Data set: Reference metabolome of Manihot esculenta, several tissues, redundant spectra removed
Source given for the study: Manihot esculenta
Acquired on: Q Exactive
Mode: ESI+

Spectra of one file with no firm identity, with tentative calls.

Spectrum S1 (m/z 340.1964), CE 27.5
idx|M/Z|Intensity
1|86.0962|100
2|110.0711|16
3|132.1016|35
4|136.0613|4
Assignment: By mass alone: 132.1016 C6H14NO2+, 110.0711 C5H8N3+, 86.0962 C5H12N+. Tentative formulas, best first: C14H30NO8+ 0.45. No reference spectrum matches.

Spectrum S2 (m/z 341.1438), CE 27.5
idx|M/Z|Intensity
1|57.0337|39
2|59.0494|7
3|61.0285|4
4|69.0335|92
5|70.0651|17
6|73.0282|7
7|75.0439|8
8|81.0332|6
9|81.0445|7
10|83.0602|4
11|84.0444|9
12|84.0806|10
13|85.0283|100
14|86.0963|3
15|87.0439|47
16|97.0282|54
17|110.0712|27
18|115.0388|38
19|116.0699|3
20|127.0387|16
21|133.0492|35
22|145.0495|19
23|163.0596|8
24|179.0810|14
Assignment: By mass alone: 145.0495 C6H9O4+, 133.0492 C5H9O4+, 127.0387 C6H7O3+, 115.0388 C5H7O3+, 110.0712 C5H8N3+, 97.0282 C5H5O2+, 87.0439 C4H7O2+, 85.0283 C4H5O2+, 84.0806 C5H10N+, 84.0444 C4H6NO+, 81.0445 C4H5N2+, 81.0332 C5H5O+, 75.0439 C3H7O2+, 73.0282 C3H5O2+, 70.0651 C4H8N+, 69.0335 C4H5O+, 59.0494 C3H7O+, 57.0337 C3H5O+. No formula scored well. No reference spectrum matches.

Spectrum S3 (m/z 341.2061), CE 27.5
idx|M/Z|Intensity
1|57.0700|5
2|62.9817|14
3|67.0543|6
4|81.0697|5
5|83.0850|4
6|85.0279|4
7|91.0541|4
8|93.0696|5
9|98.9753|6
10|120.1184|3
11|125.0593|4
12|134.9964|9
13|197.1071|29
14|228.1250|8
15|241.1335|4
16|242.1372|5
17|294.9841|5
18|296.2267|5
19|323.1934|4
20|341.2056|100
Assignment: By mass alone: 125.0593 C7H9O2+, 93.0696 C7H9+, 91.0541 C7H7+, 85.0279 C4H5O2+, 83.0850 C6H11+, 81.0697 C6H9+, 67.0543 C5H7+, 57.0700 C4H9+. No formula scored well. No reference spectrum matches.

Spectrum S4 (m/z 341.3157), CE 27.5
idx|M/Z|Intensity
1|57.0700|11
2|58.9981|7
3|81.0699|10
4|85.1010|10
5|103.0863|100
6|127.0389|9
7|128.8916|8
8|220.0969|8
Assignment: Ion formula probably C20H41N2O2+.
Fragment ions: 57.0700 C4H9+; 81.0699 C6H9+; 85.1010 C6H13+; 103.0863 C4H11N2O+

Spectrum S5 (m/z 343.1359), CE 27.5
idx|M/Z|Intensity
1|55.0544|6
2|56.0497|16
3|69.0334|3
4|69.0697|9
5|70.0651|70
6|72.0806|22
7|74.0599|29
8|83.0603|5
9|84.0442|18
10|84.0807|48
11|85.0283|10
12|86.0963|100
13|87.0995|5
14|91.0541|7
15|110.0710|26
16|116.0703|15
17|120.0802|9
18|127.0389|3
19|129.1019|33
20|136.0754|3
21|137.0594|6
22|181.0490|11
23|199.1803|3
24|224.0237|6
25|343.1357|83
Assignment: By mass alone: 129.1019 C6H13N2O+, 120.0802 C8H10N+, 116.0703 C5H10NO2+, 110.0710 C5H8N3+, 91.0541 C7H7+, 86.0963 C5H12N+, 85.0283 C4H5O2+, 84.0807 C5H10N+, 84.0442 C4H6NO+, 83.0603 C4H7N2+, 74.0599 C3H8NO+, 72.0806 C4H10N+, 70.0651 C4H8N+, 69.0697 C5H9+, 56.0497 C3H6N+, 55.0544 C4H7+. Tentative formulas, best first: C12H19N6O6+ 0.36. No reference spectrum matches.

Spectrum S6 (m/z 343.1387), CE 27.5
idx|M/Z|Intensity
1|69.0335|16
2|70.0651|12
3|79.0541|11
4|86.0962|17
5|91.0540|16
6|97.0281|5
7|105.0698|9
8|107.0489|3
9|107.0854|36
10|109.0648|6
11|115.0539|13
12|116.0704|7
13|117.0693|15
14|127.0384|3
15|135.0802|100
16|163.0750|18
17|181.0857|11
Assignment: Precursor loses C6H10O5 to 181.0857, C6H12O6 to 163.0750. By mass alone: 135.0802 C9H11O+, 117.0693 C9H9+, 116.0704 C5H10NO2+, 115.0539 C9H7+, 109.0648 C7H9O+, 107.0854 C8H11+, 105.0698 C8H9+, 91.0540 C7H7+, 86.0962 C5H12N+, 79.0541 C6H7+, 70.0651 C4H8N+, 69.0335 C4H5O+. No formula scored well. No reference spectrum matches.

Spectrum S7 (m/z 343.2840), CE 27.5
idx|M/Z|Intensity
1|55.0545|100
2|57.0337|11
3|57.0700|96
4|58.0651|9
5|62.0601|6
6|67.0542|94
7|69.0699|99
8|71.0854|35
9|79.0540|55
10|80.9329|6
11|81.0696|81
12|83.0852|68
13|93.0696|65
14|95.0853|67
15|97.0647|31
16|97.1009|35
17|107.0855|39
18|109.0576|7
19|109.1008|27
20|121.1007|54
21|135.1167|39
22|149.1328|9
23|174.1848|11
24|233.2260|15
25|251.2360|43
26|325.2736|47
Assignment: Likely the lipid MG 17:1 (C20H38O4, [M+H]+).
Fragment ions: 55.0545 C4H7+; 57.0337 C3H5O+; 57.0700 C4H9+; 67.0542 C5H7+; 69.0699 C5H9+; 71.0854 C5H11+; 79.0540 C6H7+; 81.0696 C6H9+; 83.0852 C6H11+; 93.0696 C7H9+; 95.0853 C7H11+; 97.0647 C6H9O+; 97.1009 C7H13+; 107.0855 C8H11+; 109.1008 C8H13+; 121.1007 C9H13+; 135.1167 C10H15+; 149.1328 C11H17+; 233.2260 C17H29+; 251.2360 C17H31O+ (C3H8O3 lost); 325.2736 C20H37O3+ (H2O lost)

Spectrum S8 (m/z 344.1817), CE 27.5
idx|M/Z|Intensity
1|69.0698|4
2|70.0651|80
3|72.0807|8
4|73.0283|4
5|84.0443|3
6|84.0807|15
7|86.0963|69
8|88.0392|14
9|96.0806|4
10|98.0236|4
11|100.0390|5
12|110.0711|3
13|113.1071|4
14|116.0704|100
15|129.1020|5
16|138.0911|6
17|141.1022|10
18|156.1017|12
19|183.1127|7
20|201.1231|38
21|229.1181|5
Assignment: Tentatively Ile-Asp-Pro, CCC(C)C(N)C(=O)NC(CC(=O)O)C(=O)N1CCCC1C(=O)O or a related isomer (C15H25N3O6, [M+H]+).
Fragment ions: 69.0698 C5H9+; 70.0651 C4H8N+; 72.0807 C4H10N+; 73.0283 C3H5O2+; 84.0807 C5H10N+; 86.0963 C5H12N+; 88.0392 C3H6NO2+; 96.0806 C6H10N+; 98.0236 C4H4NO2+; 100.0390 C4H6NO2+; 116.0704 C5H10NO2+; 129.1020 C6H13N2O+; 138.0911 C8H12NO+; 141.1022 C7H13N2O+; 156.1017 C8H14NO2+; 183.1127 C9H15N2O2+; 201.1231 C9H17N2O3+; 229.1181 C10H17N2O4+
Possible structures for C15H25N3O6 [M+H]+ (probability): Asp-Ile-Pro, CCC(C)C(NC(=O)C(N)CC(=O)O)C(=O)N1CCCC1C(=O)O (0.09); Ile-Asp-Pro, CCC(C)C(N)C(=O)NC(CC(=O)O)C(=O)N1CCCC1C(=O)O (0.05); Leu-Asp-Pro, CC(C)CC(N)C(=O)NC(CC(=O)O)C(=O)N1CCCC1C(=O)O (0.04); something else (0.82)

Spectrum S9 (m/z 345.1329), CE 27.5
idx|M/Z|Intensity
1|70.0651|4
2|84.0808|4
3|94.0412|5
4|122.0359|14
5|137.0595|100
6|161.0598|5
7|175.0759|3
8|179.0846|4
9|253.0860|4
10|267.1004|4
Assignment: Likely formula C19H20O6 ([M+H]+, ion C19H21O6+).
Fragment ions: 122.0359 C7H6O2+•; 137.0595 C8H9O2+; 161.0598 C10H9O2+; 253.0860 C16H13O3+ (C3H8O3 lost)

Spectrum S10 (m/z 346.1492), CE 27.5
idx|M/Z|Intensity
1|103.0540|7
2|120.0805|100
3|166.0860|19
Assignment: Precursor loses C6H12O6 to 166.0860. Tentative formulas, best first: C15H24NO8+ 0.90. The first would be C15H20O8 as [M+NH4]+. Assuming C15H24NO8+: assigned ions: 166.0860 C9H12NO2+, 103.0540 C8H7+. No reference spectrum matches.

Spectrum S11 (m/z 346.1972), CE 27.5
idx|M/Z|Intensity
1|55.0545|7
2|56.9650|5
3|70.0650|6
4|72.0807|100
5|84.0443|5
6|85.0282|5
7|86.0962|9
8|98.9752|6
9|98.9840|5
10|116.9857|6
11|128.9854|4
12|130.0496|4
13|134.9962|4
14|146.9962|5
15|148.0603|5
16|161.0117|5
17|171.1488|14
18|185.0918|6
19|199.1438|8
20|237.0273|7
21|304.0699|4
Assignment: Tentatively Val-Val-Glu, CC(C)C(N)C(=O)NC(C(=O)NC(CCC(=O)O)C(=O)O)C(C)C or a related isomer (C15H27N3O6, [M+H]+).
Fragment ions: 55.0545 C4H7+; 70.0650 C4H8N+; 72.0807 C4H10N+; 84.0443 C4H6NO+; 85.0282 C4H5O2+; 86.0962 C5H12N+; 130.0496 C5H8NO3+; 148.0603 C5H10NO4+; 171.1488 C9H19N2O+; 185.0918 C8H13N2O3+; 199.1438 C10H19N2O2+
Possible structures for C15H27N3O6 [M+H]+ (probability): Val-Val-Glu, CC(C)C(N)C(=O)NC(C(=O)NC(CCC(=O)O)C(=O)O)C(C)C (0.42); Val-Glu-Val, CC(C)C(N)C(=O)NC(CCC(=O)O)C(=O)NC(C(=O)O)C(C)C (0.03); something else (0.55)

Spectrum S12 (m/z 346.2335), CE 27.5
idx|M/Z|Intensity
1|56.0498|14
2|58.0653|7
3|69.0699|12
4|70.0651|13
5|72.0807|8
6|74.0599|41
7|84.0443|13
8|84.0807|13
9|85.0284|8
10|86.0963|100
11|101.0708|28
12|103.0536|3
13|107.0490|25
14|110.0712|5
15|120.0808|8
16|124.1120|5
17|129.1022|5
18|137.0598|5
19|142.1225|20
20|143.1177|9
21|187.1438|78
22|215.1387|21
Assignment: Tentatively Thr-Leu-Ile, CCC(C)C(NC(=O)C(CC(C)C)NC(=O)C(N)C(C)O)C(=O)O or a related isomer (C16H31N3O5, [M+H]+). Class: Polypeptides.
Fragment ions: 56.0498 C3H6N+; 58.0653 C3H8N+; 69.0699 C5H9+; 70.0651 C4H8N+; 72.0807 C4H10N+; 74.0599 C3H8NO+; 84.0443 C4H6NO+; 84.0807 C5H10N+; 85.0284 C4H5O2+; 86.0963 C5H12N+; 101.0708 C4H9N2O+; 107.0490 C7H7O+; 110.0712 C5H8N3+; 120.0808 C8H10N+; 124.1120 C8H14N+; 129.1022 C6H13N2O+; 137.0598 C8H9O2+; 142.1225 C8H16NO+; 143.1177 C7H15N2O+; 187.1438 C9H19N2O2+; 215.1387 C10H19N2O3+
Possible structures for C16H31N3O5 [M+H]+ (probability): Thr-Ile-Ile, CCC(C)C(NC(=O)C(NC(=O)C(N)C(C)O)C(C)CC)C(=O)O (0.13); Thr-Ile-Leu, CCC(C)C(NC(=O)C(N)C(C)O)C(=O)NC(CC(C)C)C(=O)O (0.07); Thr-Leu-Ile, CCC(C)C(NC(=O)C(CC(C)C)NC(=O)C(N)C(C)O)C(=O)O (0.05); something else (0.75)

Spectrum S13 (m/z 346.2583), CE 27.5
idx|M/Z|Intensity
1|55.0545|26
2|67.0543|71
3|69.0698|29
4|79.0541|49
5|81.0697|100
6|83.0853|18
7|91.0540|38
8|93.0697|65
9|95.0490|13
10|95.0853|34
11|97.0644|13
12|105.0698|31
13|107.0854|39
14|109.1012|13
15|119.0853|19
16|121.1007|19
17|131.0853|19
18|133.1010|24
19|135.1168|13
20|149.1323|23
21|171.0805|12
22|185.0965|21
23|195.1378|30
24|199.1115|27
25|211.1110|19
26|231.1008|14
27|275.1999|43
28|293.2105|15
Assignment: Ion formula probably C18H36NO5+.
Fragment ions: 55.0545 C4H7+; 67.0543 C5H7+; 69.0698 C5H9+; 79.0541 C6H7+; 81.0697 C6H9+; 83.0853 C6H11+; 91.0540 C7H7+; 93.0697 C7H9+; 95.0490 C6H7O+; 95.0853 C7H11+; 97.0644 C6H9O+; 105.0698 C8H9+; 107.0854 C8H11+; 109.1012 C8H13+; 119.0853 C9H11+; 121.1007 C9H13+; 131.0853 C10H11+; 133.1010 C10H13+; 135.1168 C10H15+; 149.1323 C11H17+; 171.0805 C12H11O+; 185.0965 C13H13O+; 275.1999 C18H27O2+ (H9NO3 lost); 293.2105 C18H29O3+ (2 H2O + NH3 lost)

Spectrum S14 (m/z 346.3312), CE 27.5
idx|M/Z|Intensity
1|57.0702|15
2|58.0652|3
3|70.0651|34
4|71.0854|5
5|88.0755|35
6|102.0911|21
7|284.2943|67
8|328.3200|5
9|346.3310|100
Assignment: Tentatively 2-[2-(2-hydroxyethoxy)ethyl-tetradecylamino]ethanol, CCCCCCCCCCCCCCN(CCO)CCOCCO or a related isomer (C20H43NO3, [M+H]+).
Fragment ions: 57.0702 C4H9+; 58.0652 C3H8N+; 70.0651 C4H8N+; 71.0854 C5H11+; 88.0755 C4H10NO+; 102.0911 C5H12NO+; 284.2943 C18H38NO+ (C2H6O2 lost); 328.3200 C20H42NO2+ (H2O lost); 346.3310 C20H44NO3+ (precursor)
Possible structures for C20H43NO3 [M+H]+ (probability): 2-[2-(2-hydroxyethoxy)ethyl-tetradecylamino]ethanol, CCCCCCCCCCCCCCN(CCO)CCOCCO (0.53); something else (0.47)

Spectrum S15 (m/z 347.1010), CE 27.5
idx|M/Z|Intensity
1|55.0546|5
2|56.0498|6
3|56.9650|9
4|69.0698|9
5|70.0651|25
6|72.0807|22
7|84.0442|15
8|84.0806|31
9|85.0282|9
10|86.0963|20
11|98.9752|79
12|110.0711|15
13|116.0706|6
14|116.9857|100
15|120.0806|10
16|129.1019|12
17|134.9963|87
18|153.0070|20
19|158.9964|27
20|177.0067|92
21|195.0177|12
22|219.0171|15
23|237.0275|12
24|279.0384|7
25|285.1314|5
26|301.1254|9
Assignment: By mass alone: 129.1019 C6H13N2O+, 120.0806 C8H10N+, 116.0706 C5H10NO2+, 110.0711 C5H8N3+, 86.0963 C5H12N+, 85.0282 C4H5O2+, 84.0806 C5H10N+, 84.0442 C4H6NO+, 72.0807 C4H10N+, 70.0651 C4H8N+, 69.0698 C5H9+, 56.0498 C3H6N+. No formula scored well. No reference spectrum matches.
